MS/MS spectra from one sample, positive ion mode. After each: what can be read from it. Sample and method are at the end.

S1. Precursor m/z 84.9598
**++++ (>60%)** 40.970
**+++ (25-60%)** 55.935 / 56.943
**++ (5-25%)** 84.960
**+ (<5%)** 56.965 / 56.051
Reads as inorganic or metal-containing ion. (p = 0.80).

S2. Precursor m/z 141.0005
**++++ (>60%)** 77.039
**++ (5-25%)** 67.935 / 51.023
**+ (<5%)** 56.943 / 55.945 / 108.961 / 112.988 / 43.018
[M+H-H2O]+ of C6H6O3S, probably Benzenesulfonic acid, O=S(=O)(O)c1ccccc1. (p = 0.72).
Structure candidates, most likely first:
Benzenesulfonic acid, O=S(=O)(O)c1ccccc1 as [M+H-H2O]+ (0.72)
oxo(phenoxy)sulfanium, O=[S+]Oc1ccccc1 as [M]+ (0.16)
other (0.12)
Peak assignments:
m/z 51.023 C4H3+
m/z 77.039 C6H5+ phenyl

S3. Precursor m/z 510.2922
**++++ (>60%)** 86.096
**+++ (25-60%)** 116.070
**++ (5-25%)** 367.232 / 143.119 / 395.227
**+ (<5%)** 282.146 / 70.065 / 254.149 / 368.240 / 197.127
C24H40N5O7+; most likely C24H39N5O7 as [M+H]+. No structure assigned. (p = 0.83).
Peak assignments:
m/z 86.096 C5H12N+
m/z 116.070 C5H10NO2+
m/z 143.119 C7H15N2O+
m/z 367.232 C18H31N4O4+

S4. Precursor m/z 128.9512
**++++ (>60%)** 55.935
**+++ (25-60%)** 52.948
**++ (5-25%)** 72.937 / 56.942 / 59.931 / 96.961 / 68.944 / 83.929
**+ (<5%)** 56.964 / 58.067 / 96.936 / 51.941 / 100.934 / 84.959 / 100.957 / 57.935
Reads as inorganic or metal-containing ion. (p = 0.80).

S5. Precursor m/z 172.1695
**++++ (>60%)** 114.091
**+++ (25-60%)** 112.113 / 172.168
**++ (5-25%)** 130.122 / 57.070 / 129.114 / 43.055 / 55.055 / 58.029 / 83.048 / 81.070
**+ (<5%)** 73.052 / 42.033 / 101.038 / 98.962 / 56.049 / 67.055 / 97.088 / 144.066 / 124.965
[M+H]+ of C10H21NO; best candidate, uncertain: WS-23, CNC(=O)C(C)(C(C)C)C(C)C. (p = 0.64).
Structure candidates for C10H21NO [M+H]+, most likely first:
WS-23, CNC(=O)C(C)(C(C)C)C(C)C (0.64)
CCC(CC)(C(=O)NC)C(C)C (in silico) (0.03)
other (0.33)
Peak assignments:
m/z 42.033 C2H4N+
m/z 43.055 C3H7+
m/z 55.055 C4H7+
m/z 57.070 C4H9+
m/z 58.029 C2H4NO+
m/z 81.070 C6H9+
m/z 83.048 C5H7O+
m/z 112.113 C7H14N+
m/z 114.091 C6H12NO+
m/z 130.122 C7H16NO+
m/z 172.168 C10H22NO+ (precursor)

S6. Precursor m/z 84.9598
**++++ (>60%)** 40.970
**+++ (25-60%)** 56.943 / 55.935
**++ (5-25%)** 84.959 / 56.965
Reads as inorganic or metal-containing ion. (p = 0.80).

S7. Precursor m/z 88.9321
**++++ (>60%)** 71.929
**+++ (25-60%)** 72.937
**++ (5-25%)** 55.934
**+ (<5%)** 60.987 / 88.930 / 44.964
Reads as inorganic or metal-containing ion. (p = 0.80).

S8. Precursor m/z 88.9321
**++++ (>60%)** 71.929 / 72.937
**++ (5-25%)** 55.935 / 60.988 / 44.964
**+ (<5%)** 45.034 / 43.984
Reads as inorganic or metal-containing ion. (p = 0.80).

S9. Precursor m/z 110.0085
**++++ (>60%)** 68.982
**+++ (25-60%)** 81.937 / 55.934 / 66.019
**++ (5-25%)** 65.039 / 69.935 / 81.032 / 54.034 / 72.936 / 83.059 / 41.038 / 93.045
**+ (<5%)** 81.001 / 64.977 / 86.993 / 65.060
Reads as inorganic or metal-containing ion. (p = 0.80).

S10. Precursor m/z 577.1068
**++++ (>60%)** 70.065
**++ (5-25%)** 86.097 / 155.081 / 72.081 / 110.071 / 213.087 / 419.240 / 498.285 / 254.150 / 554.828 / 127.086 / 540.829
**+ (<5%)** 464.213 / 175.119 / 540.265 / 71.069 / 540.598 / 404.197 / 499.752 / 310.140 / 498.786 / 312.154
Fragments with one fitting formula: 155.081 C7H11N2O2+, 127.086 C6H11N2O+, 110.071 C5H8N3+, 86.097 C5H12N+, 72.081 C4H10N+, 70.065 C4H8N+.

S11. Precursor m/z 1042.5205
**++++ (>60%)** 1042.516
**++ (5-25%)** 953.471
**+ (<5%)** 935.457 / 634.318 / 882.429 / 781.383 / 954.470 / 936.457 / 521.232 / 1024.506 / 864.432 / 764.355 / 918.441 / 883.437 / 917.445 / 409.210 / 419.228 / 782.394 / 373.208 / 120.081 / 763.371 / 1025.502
Losses from the precursor: H2O to 1024.506. Fragments with one fitting formula: 120.081 C8H10N+.

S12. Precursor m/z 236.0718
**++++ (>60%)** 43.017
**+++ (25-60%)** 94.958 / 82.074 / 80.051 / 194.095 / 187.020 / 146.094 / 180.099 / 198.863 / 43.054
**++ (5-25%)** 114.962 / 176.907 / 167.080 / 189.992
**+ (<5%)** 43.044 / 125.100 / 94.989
Fragments with one fitting formula: 43.054 C3H7+, 43.017 C2H3O+.

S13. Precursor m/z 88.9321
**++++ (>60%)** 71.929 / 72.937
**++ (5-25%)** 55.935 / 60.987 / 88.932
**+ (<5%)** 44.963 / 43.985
Reads as inorganic or metal-containing ion. (p = 0.80).

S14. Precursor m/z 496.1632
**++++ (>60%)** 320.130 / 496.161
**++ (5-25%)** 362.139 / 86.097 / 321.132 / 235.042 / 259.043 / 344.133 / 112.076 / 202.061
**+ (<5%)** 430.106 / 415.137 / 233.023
Losses from the precursor: C6H8O6 to 320.130. Fragments with one fitting formula: 112.076 C6H10NO+, 86.097 C5H12N+.

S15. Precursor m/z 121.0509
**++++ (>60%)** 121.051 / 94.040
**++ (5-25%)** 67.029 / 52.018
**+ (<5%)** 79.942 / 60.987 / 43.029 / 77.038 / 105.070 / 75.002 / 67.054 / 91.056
[M+H]+ of C5H4N4, probably Purine, c1ncc2nc[nH]c2n1. (p = 0.85).
Structure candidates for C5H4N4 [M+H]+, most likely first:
Purine, c1ncc2nc[nH]c2n1 (0.85)
other (0.15)
Peak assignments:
m/z 52.018 C3H2N+
m/z 67.029 C3H3N2+
m/z 94.040 C4H4N3+
m/z 121.051 C5H5N4+ (precursor)

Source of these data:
Source: Homo sapiens
Instrument: 6545 Q-TOF LC/MS
This injection: dose: 10 uL injection
Data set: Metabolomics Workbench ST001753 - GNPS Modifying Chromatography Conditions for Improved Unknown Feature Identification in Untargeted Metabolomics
Keywords: GNPS
MassIVE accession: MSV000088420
